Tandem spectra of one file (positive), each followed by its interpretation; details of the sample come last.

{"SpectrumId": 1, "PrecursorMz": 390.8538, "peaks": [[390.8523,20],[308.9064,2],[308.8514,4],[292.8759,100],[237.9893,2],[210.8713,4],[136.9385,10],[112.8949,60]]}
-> Likely inorganic or metal-containing ion. Estimated probability 0.80. Observed at 24 s.

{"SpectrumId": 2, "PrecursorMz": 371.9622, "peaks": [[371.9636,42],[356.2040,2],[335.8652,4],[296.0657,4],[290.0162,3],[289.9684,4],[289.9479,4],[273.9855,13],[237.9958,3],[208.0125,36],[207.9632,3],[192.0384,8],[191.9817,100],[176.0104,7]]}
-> Formula candidates: C7H8N3O11P2+ 0.11. Losses from the precursor: H3PO4 to 273.9855. Observed at 26 s.

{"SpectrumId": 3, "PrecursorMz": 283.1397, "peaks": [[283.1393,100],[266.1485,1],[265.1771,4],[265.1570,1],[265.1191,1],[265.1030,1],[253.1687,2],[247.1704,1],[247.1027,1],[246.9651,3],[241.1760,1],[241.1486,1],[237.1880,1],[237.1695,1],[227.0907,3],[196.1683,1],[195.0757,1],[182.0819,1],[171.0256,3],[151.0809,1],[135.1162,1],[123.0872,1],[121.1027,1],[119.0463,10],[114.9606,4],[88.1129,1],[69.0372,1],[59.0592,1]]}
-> Small ions: 88.1129 C5H14N+, 59.0592 C2H7N2+. Observed at 31 s.

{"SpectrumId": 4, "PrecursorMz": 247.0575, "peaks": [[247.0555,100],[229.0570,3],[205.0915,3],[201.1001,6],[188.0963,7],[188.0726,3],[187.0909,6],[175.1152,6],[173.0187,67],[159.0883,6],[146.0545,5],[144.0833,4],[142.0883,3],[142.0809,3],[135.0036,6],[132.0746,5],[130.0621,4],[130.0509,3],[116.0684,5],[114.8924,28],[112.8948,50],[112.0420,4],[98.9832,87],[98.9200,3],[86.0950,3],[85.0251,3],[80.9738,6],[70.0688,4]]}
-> Likely formula C6H15O8P ([M+H]+, ion C6H16O8P+). Observed at 21 s.

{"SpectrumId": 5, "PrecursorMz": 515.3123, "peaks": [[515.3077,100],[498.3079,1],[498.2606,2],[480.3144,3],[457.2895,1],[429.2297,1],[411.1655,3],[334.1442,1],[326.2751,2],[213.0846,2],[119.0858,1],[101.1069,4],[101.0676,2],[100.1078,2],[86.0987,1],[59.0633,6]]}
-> Small ions: 119.0858 C9H11+, 101.1069 C5H13N2+. Observed at 65 s.

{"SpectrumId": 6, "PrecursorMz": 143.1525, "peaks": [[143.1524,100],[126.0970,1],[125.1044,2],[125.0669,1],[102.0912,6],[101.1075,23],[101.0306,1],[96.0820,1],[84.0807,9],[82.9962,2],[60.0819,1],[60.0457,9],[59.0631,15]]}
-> Small ions: 101.1075 C5H13N2+, 84.0807 C5H10N+. Commonly read as 84.0807 (lysine or pipecolate immonium), though other structures fit. Observed at 79 s.

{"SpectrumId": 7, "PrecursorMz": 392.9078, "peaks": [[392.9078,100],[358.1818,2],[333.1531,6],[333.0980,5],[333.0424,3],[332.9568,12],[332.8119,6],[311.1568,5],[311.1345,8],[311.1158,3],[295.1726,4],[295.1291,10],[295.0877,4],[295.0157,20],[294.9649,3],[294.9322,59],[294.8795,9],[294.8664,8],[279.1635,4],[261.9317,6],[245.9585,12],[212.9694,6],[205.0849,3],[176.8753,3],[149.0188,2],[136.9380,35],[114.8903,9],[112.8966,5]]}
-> Likely inorganic or metal-containing ion. This scan alone may not settle the call. Estimated probability 0.76. Observed at 29 s.

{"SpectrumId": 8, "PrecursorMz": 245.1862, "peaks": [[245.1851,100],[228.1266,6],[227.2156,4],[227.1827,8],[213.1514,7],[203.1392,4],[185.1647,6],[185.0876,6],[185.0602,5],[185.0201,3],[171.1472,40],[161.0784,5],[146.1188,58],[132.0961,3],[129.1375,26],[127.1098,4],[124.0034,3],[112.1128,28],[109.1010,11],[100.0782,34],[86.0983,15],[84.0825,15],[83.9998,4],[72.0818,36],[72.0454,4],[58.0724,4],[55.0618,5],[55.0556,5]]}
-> Losses from the precursor: C2H4O2 to 185.1647. Small ions: 146.1188 C7H16NO2+, 129.1375 C7H17N2+, 112.1128 C7H14N+, 109.1010 C8H13+, 72.0818 C4H10N+, 72.0454 C3H6NO+. Observed at 31 s.

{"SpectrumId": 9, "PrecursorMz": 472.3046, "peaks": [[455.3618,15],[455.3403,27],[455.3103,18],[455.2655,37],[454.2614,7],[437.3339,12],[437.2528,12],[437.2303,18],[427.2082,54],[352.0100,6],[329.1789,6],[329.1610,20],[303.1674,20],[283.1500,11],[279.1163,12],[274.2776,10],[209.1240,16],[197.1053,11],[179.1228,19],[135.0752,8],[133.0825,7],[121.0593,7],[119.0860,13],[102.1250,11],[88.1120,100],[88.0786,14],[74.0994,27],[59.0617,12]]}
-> Small ions: 119.0860 C9H11+, 88.1120 C5H14N+. Observed at 57 s.

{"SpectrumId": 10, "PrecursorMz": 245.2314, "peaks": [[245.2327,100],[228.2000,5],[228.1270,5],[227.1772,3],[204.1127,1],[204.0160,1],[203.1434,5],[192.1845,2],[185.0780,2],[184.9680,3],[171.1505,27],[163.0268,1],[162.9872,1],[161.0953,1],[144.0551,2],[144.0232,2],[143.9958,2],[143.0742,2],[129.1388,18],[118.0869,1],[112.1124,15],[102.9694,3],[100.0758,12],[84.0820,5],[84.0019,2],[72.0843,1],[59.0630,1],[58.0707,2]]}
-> Likely formula C12H28N4O ([M+H]+, ion C12H29N4O+). Estimated probability 0.87. Observed at 59 s.
Fragment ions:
84.0820 C5H10N+
100.0758 C5H10NO+
112.1124 C7H14N+
129.1388 C7H17N2+
245.2327 C12H29N4O+ precursor

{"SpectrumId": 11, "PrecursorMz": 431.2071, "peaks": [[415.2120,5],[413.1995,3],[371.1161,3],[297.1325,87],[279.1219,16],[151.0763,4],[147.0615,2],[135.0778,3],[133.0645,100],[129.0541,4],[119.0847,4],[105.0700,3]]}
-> Formula candidates: C25H27N4O3+ 0.44. Observed at 34 s.

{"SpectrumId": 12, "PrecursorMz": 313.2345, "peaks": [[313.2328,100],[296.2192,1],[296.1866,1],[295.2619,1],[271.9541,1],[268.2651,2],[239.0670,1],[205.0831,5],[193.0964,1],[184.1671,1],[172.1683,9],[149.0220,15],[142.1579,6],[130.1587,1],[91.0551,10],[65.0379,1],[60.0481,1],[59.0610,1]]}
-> Ion formula probably C16H34NaO4+. This ion alone may not settle the call. Observed at 74 s.

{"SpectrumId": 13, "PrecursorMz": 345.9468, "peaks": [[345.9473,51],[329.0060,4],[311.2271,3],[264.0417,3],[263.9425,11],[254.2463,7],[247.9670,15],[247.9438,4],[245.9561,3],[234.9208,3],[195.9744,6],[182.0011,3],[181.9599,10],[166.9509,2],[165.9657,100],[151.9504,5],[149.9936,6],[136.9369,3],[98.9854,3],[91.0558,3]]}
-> Likely inorganic or metal-containing ion. Estimated probability 0.80. Observed at 26 s.

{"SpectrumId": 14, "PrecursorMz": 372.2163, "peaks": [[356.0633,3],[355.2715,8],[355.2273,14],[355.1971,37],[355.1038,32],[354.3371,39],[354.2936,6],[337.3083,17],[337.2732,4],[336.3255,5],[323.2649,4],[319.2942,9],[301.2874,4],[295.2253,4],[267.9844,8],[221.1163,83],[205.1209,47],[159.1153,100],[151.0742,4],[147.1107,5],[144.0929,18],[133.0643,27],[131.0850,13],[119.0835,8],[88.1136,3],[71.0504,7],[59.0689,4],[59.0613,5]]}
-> Ion formula probably C22H30NO4+. This scan alone may not settle the call. Observed at 85 s.

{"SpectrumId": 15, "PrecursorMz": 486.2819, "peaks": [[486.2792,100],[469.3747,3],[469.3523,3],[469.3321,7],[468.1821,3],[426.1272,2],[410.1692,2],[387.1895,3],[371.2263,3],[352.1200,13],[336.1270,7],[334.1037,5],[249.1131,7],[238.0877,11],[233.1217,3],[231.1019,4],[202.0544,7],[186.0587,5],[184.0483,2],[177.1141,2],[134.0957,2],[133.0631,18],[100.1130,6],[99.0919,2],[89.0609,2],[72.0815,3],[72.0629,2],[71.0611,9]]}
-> Small ions: 100.1130 C6H14N+, 99.0919 C5H11N2+, 89.0609 C4H9O2+, 72.0815 C4H10N+, 71.0611 C3H7N2+. Observed at 34 s.

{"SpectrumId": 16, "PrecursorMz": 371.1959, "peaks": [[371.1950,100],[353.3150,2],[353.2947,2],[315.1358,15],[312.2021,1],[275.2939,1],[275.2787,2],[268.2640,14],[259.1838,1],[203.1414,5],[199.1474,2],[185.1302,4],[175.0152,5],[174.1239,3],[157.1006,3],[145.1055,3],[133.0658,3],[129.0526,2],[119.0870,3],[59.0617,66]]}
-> Ion formula probably C21H27N2O4+. This ion alone may not settle the call. Observed at 62 s.

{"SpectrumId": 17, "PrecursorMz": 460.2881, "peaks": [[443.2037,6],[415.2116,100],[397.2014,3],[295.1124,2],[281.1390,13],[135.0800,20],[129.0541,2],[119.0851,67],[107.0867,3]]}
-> Formula candidates: C30H38NO3+ 0.15. Small ions: 119.0851 C9H11+. Observed at 36 s.

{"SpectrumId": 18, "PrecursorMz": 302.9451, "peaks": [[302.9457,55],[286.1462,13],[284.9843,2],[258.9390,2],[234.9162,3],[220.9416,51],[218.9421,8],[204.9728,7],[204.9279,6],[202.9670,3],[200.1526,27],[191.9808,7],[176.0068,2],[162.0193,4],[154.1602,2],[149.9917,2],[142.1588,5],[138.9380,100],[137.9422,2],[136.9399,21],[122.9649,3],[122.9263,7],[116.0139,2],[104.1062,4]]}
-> Likely inorganic or metal-containing ion. Estimated probability 0.80. Observed at 26 s.

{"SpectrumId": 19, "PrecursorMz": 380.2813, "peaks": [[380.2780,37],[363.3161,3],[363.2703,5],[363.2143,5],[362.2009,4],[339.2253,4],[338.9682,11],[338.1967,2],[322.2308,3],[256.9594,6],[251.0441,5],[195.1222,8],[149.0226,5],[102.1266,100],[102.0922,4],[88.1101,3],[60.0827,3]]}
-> Formula candidates: C22H38NO4+ 0.11. Small ions: 102.1266 C6H16N+. Observed at 64 s.

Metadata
Method: positive mode QTOF lipidomics
Run type: pooled QC
Project: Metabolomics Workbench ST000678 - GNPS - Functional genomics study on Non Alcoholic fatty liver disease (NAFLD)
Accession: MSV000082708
